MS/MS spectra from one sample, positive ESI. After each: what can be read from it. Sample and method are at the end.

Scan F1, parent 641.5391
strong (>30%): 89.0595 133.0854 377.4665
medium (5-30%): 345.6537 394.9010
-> By mass alone: 133.0854 C6H13O3+, 89.0595 C4H9O2+. Often a marker: 133.0854 (polyethylene glycol unit), 89.0595 (polyethylene glycol unit); isomers are possible. Retention 14.8 min. Collision energy 35.

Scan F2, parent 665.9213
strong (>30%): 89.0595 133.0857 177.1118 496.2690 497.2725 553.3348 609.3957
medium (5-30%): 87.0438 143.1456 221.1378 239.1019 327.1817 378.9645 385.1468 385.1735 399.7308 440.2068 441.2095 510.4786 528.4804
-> By mass alone: 133.0857 C6H13O3+, 89.0595 C4H9O2+, 87.0438 C4H7O2+. Often a marker: 133.0857 (polyethylene glycol unit), 89.0595 (polyethylene glycol unit); isomers are possible. The spectrum may be mixed. Retention 14.8 min. Collision energy 35.

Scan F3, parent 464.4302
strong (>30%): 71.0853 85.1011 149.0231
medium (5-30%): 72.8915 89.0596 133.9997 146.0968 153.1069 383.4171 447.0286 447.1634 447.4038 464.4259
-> By mass alone: 89.0596 C4H9O2+, 85.1011 C6H13+, 71.0853 C5H11+. Often a marker: 89.0596 (polyethylene glycol unit); isomers are possible. The spectrum may be mixed. Retention 14.8 min. Collision energy 35.

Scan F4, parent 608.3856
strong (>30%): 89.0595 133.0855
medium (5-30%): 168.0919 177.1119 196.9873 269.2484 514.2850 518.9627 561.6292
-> Likely HO-PEG13-OH, OCCOCCOCCOCCOCCOCCOCCOCCOCCOCCOCCOCCOCCO (C26H54O14, [M+NH4]+). This scan alone may not settle the call. Retention 14.8 min. Collision energy 35.
Candidates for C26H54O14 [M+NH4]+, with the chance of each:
  HO-PEG13-OH, OCCOCCOCCOCCOCCOCCOCCOCCOCCOCCOCCOCCOCCO (75%)
  other (25%)
Peaks:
  177.1119 C8H17O4+ (piece *CCOCCOCCOCCO)
  168.0919 C13H12+•
  133.0855 C6H13O3+ (piece *CCOCCOCCO)
  89.0595 C4H9O2+ (piece *CCOCCO)

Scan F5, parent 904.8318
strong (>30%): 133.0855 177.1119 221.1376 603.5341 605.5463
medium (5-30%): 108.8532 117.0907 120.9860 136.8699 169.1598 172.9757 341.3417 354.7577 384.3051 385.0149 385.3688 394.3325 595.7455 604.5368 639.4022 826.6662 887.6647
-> The ion is C57H110NO6+. The spectrum may be mixed. Retention 14.8 min. Collision energy 35.

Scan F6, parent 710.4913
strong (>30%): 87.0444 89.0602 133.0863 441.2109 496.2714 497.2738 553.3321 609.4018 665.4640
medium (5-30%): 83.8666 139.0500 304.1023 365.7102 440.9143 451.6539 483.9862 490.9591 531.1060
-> By mass alone: 139.0500 C6H7N2O2+, 87.0444 C4H7O2+. Retention 14.8 min. Collision energy 35.

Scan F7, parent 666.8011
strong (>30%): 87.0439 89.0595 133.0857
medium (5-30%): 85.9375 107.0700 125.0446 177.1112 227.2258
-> By mass alone: 133.0857 C6H13O3+, 107.0700 C4H11O3+, 89.0595 C4H9O2+, 87.0439 C4H7O2+. Often a marker: 133.0857 (polyethylene glycol unit), 89.0595 (polyethylene glycol unit); isomers are possible. Retention 14.9 min. Collision energy 35.

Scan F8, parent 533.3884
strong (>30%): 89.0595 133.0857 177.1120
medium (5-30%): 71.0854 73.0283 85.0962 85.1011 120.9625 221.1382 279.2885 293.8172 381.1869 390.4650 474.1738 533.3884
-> By mass alone: 133.0857 C6H13O3+, 89.0595 C4H9O2+, 85.1011 C6H13+, 73.0283 C3H5O2+, 71.0854 C5H11+. Often a marker: 133.0857 (polyethylene glycol unit), 89.0595 (polyethylene glycol unit); isomers are possible. Retention 14.9 min. Collision energy 35.

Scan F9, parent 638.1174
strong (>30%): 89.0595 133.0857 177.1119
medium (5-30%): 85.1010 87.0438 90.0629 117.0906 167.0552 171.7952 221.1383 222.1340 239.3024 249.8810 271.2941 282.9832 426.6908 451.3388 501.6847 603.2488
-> By mass alone: 133.0857 C6H13O3+, 117.0906 C6H13O2+, 89.0595 C4H9O2+, 87.0438 C4H7O2+, 85.1010 C6H13+. Often a marker: 133.0857 (polyethylene glycol unit), 89.0595 (polyethylene glycol unit); isomers are possible. Retention 14.9 min. Collision energy 35.

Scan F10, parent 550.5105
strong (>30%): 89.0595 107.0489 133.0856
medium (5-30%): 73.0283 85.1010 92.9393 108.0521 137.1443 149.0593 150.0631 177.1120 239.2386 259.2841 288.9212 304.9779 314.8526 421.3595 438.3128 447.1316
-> By mass alone: 133.0856 C6H13O3+, 107.0489 C7H7O+, 89.0595 C4H9O2+, 85.1010 C6H13+, 73.0283 C3H5O2+. Often a marker: 133.0856 (polyethylene glycol unit), 89.0595 (polyethylene glycol unit); isomers are possible. The spectrum may be mixed. Retention 14.9 min. Collision energy 35.

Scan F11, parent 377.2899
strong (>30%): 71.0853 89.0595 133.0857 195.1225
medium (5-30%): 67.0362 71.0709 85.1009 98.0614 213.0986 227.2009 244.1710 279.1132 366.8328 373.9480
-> Ion formula probably C20H41O6+. Retention 14.9 min. Collision energy 35.
Peaks:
  227.2009 C14H27O2+
  195.1225 C8H19O5+
  133.0857 C6H13O3+
  89.0595 C4H9O2+
  85.1009 C6H13+
  71.0853 C5H11+

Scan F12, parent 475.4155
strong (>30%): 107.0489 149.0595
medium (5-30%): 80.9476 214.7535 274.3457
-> Tentatively octadecyl 3-(3-tert-butyl-4-hydroxyphenyl)propanoate, CCCCCCCCCCCCCCCCCCOC(=O)CCc1ccc(O)c(C(C)(C)C)c1 or a related isomer (C31H54O3, [M+H]+). This scan alone may not settle the call. Retention 14.9 min. Collision energy 35.
Candidates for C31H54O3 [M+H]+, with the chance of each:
  octadecyl 3-(3-tert-butyl-4-hydroxyphenyl)propanoate, CCCCCCCCCCCCCCCCCCOC(=O)CCc1ccc(O)c(C(C)(C)C)c1 (59%)
  tetradecyl 3-(3,5-ditert-butyl-4-hydroxyphenyl)propanoate, CCCCCCCCCCCCCCOC(=O)CCc1cc(C(C)(C)C)c(O)c(C(C)(C)C)c1 (3%)
  other (38%)
Peaks:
  149.0595 C9H9O2+
  107.0489 C7H7O+

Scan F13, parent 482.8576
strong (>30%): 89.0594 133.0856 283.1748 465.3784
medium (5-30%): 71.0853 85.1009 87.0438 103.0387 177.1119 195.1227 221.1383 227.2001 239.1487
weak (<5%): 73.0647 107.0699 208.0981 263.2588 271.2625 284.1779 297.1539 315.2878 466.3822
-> By mass alone: 133.0856 C6H13O3+, 103.0387 C4H7O3+, 89.0594 C4H9O2+, 87.0438 C4H7O2+, 85.1009 C6H13+, 71.0853 C5H11+. Often a marker: 133.0856 (polyethylene glycol unit), 89.0594 (polyethylene glycol unit); isomers are possible. Retention 14.9 min. Collision energy 35.

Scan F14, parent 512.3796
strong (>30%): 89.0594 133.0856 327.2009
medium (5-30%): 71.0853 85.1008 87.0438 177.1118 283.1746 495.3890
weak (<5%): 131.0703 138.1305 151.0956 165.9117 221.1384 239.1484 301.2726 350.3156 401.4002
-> Ranked ion formulas (unconfirmed): C25H54NO9+ 0.77. Top candidate: [M+NH4]+ of C25H50O9. Assuming C25H54NO9+: fragment formulas: 327.2009 C14H31O8+, 283.1746 C12H27O7+, 239.1484 C10H23O6+, 177.1118 C8H17O4+, 133.0856 C6H13O3+, 89.0594 C4H9O2+, 87.0438 C4H7O2+, 85.1008 C6H13+, 71.0853 C5H11+. Retention 15.0 min. Collision energy 35.

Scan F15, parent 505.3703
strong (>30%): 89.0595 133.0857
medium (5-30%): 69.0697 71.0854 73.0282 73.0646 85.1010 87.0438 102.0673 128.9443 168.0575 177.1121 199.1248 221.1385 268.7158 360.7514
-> By mass alone: 133.0857 C6H13O3+, 89.0595 C4H9O2+, 87.0438 C4H7O2+, 85.1010 C6H13+, 73.0646 C4H9O+, 73.0282 C3H5O2+, 71.0854 C5H11+, 69.0697 C5H9+. Often a marker: 133.0857 (polyethylene glycol unit), 89.0595 (polyethylene glycol unit); isomers are possible. The spectrum may be mixed. Retention 15.0 min. Collision energy 35.

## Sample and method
Organism or sample type: Homo sapiens
Mass spectrometer: Obitrap ID-X Tribrid
Study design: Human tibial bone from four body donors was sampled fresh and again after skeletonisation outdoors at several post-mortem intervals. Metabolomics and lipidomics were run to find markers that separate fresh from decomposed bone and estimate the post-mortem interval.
Decomposition stage: Fresh
Method: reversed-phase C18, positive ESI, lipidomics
Clinical group: deceased body donor
Time: 2-10 days (fresh, pre-placement)
Material: tibial bone
Dataset: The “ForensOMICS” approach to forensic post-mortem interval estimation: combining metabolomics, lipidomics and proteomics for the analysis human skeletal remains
